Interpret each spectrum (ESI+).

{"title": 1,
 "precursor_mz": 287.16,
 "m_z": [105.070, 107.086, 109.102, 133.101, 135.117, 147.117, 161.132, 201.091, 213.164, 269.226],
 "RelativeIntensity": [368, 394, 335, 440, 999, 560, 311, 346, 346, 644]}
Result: Small ions: 161.132 C12H17+, 147.117 C11H15+, 135.117 C10H15+, 133.101 C10H13+, 109.102 C8H13+, 107.086 C8H11+, 105.070 C8H9+. Eluted at 5.0 min.

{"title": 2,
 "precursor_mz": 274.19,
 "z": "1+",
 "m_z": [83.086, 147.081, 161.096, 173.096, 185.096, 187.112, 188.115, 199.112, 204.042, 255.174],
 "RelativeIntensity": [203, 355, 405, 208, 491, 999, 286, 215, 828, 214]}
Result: Small ions: 83.086 C6H11+. Eluted at 5.0 min.

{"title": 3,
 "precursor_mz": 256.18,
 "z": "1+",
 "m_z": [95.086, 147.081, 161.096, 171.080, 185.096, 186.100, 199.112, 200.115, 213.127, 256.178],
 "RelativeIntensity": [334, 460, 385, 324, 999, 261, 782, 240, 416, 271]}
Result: Small ions: 95.086 C7H11+. Eluted at 5.0 min.

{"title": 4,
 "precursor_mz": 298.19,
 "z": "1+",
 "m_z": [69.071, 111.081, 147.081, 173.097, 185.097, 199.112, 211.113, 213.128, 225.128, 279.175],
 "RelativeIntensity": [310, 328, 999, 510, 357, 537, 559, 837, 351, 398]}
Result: Small ions: 111.081 C7H11O+. Eluted at 5.0 min.

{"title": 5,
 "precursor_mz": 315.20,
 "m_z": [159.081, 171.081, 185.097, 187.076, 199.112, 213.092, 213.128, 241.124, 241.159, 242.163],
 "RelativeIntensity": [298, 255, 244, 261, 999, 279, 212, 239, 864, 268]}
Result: Likely calcium adduct ion: CaC16H34NCl+. Eluted at 5.0 min.

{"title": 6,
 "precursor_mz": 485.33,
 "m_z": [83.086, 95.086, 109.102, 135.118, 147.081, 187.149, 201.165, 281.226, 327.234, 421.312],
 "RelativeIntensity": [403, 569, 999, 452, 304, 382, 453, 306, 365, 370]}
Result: Unassigned. Eluted at 5.1 min.

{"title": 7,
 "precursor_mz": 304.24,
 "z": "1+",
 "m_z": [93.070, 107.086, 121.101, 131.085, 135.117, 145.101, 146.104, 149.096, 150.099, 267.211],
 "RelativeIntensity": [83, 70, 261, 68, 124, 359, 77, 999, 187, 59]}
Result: Small ions: 149.096 C10H13O+, 145.101 C11H13+, 135.117 C10H15+, 131.085 C10H11+, 121.101 C9H13+, 107.086 C8H11+, 93.070 C7H9+. Eluted at 5.1 min.

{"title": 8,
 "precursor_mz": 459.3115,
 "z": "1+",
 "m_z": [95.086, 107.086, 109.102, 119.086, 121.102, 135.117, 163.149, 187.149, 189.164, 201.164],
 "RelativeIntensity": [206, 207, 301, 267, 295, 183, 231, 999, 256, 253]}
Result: Small ions: 163.149 C12H19+, 135.117 C10H15+, 121.102 C9H13+, 119.086 C9H11+, 109.102 C8H13+, 107.086 C8H11+, 95.086 C7H11+. Eluted at 5.1 min.

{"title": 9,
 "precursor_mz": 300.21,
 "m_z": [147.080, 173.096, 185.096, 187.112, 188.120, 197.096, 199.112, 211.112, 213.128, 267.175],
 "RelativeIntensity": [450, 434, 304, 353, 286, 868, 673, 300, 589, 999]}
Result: Likely calcium adduct ion: CaC14H32N2O2+. Eluted at 5.2 min.

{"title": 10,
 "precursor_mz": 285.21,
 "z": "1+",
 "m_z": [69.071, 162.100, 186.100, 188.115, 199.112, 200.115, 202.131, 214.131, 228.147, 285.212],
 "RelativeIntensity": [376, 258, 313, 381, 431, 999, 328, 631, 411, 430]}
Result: Unassigned. Eluted at 5.2 min.

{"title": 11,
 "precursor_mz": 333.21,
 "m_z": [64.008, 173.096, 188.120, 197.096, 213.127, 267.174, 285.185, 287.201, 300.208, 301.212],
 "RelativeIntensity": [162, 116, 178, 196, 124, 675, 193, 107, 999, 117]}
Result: Likely calcium adduct ion: CaC16H36NOCl+. Eluted at 5.2 min.

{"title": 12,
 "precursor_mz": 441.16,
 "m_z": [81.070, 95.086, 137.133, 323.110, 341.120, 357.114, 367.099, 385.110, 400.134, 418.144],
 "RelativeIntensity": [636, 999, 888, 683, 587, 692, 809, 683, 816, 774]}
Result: Small ions: 137.133 C10H17+, 95.086 C7H11+, 81.070 C6H9+. Eluted at 5.2 min.

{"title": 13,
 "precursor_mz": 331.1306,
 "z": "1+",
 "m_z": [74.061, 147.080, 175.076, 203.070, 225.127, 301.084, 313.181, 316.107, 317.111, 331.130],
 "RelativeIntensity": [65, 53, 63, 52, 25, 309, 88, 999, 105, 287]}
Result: Small ions: 74.061 C3H8NO+. Eluted at 5.2 min.

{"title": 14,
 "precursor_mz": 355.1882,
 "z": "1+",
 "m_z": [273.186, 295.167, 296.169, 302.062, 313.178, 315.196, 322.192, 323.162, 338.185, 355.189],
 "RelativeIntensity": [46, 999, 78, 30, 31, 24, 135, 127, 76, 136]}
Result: Unassigned. Eluted at 5.2 min.

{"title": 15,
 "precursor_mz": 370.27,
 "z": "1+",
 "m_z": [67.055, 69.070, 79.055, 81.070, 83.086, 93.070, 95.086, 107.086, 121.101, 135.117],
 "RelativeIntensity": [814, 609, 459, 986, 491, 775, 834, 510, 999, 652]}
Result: Small ions: 135.117 C10H15+, 121.101 C9H13+, 107.086 C8H11+, 95.086 C7H11+, 93.070 C7H9+, 83.086 C6H11+, 81.070 C6H9+, 79.055 C6H7+, 69.070 C5H9+, 67.055 C5H7+. Eluted at 5.2 min.

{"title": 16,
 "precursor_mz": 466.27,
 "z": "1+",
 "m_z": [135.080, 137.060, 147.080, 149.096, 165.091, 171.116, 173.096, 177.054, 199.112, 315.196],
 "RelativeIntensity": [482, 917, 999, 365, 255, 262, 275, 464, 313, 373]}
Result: Small ions: 171.116 C13H15+, 149.096 C10H13O+, 135.080 C9H11O+. Eluted at 5.2 min.

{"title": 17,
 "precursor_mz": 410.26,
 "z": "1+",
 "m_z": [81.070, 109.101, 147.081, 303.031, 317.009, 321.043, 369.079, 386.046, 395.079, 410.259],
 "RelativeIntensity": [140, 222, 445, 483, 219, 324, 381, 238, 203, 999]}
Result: Small ions: 109.101 C8H13+, 81.070 C6H9+. Eluted at 5.2 min.

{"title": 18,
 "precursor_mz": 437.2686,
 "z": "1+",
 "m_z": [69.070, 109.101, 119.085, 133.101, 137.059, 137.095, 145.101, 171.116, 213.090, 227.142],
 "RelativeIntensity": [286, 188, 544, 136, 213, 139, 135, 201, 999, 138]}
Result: Small ions: 145.101 C11H13+, 119.085 C9H11+, 109.101 C8H13+, 69.070 C5H9+. Eluted at 5.2 min.

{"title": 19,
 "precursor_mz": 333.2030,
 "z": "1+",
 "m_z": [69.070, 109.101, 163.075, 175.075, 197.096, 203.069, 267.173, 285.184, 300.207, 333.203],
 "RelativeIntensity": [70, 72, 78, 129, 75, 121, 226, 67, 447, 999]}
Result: Small ions: 109.101 C8H13+, 69.070 C5H9+. Eluted at 5.2 min.

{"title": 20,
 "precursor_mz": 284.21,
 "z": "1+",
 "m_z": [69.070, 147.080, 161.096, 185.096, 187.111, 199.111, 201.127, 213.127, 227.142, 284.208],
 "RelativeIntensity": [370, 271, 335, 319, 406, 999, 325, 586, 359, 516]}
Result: Small ions: 69.070 C5H9+. Eluted at 5.3 min.

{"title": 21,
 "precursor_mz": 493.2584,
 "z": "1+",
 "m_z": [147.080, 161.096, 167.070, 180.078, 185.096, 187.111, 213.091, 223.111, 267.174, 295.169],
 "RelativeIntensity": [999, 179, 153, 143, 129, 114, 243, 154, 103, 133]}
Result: Small ions: 147.080 C10H11O+. Eluted at 5.3 min.

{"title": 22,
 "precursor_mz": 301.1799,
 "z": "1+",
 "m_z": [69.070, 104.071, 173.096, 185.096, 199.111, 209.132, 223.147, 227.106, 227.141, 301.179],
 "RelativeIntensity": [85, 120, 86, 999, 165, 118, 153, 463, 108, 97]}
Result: Small ions: 69.070 C5H9+. Eluted at 5.3 min.

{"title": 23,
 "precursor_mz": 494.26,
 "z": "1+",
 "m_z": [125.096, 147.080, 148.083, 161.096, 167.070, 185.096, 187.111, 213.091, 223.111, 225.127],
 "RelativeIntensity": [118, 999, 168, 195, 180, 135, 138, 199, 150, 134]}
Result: Small ions: 125.096 C8H13O+. Eluted at 5.3 min.

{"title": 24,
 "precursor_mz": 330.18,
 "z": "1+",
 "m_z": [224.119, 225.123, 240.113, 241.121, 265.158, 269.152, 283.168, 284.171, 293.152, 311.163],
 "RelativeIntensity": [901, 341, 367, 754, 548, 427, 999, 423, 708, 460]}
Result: Unassigned. Eluted at 5.3 min.

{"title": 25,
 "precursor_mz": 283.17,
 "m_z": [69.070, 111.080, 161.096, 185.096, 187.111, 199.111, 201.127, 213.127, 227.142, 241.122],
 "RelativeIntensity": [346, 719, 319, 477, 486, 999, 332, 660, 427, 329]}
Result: Small ions: 111.080 C7H11O+, 69.070 C5H9+. Eluted at 5.3 min.

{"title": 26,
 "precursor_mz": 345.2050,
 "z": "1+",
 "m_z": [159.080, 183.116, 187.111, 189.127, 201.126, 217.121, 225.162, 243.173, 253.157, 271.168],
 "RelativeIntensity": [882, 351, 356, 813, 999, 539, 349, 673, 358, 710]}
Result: Not annotated. Eluted at 5.3 min.

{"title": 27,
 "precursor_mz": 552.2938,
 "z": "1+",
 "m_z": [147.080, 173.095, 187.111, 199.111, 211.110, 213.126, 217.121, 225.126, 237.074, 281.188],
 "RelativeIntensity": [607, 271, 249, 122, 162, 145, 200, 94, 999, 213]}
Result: Unassigned. Eluted at 5.3 min.

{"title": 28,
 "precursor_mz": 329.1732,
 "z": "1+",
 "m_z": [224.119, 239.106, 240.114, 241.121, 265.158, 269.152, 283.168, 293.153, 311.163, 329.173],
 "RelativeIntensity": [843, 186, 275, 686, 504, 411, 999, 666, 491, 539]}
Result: Unassigned. Eluted at 5.3 min.

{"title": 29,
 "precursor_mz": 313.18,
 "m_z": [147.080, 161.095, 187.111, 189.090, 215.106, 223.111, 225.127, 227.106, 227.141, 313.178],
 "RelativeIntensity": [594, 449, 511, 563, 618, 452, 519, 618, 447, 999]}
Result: No annotation. Eluted at 5.3 min.

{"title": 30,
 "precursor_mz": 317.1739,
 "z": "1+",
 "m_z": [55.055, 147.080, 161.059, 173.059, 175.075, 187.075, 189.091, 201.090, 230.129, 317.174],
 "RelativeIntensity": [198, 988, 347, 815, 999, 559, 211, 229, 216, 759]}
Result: Small ions: 55.055 C4H7+. Eluted at 5.3 min.

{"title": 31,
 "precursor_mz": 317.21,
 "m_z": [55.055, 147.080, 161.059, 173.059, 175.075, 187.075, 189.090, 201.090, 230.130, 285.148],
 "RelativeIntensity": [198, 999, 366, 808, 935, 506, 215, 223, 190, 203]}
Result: Small ions: 55.055 C4H7+. Eluted at 5.4 min.

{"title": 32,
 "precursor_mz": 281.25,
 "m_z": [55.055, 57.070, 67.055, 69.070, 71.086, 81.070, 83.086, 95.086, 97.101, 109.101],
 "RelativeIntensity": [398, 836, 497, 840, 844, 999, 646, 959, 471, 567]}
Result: Small ions: 81.070 C6H9+, 71.086 C5H11+, 69.070 C5H9+, 67.055 C5H7+, 57.070 C4H9+, 55.055 C4H7+. Eluted at 5.4 min.

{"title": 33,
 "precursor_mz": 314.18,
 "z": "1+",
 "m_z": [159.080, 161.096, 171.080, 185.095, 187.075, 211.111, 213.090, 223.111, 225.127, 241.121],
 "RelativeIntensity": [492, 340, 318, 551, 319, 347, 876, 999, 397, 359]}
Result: Not annotated. Eluted at 5.4 min.

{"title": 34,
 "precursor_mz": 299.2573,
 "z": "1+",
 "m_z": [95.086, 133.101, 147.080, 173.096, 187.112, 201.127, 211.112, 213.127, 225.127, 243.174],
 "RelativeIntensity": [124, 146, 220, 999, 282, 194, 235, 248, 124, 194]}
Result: Small ions: 95.086 C7H11+. Eluted at 5.4 min.

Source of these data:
Source: Euphorbiaceae
Acquired on: Q-Exactive Plus
Preparation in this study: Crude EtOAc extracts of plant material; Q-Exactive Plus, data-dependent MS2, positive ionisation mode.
Run details: material: plant crude extract; extract: ethyl acetate; setting: New Caledonia; method: Q-Exactive Plus, ddMS2, positive mode
Project: New Caledonian Euphorbiaceae part1
Repository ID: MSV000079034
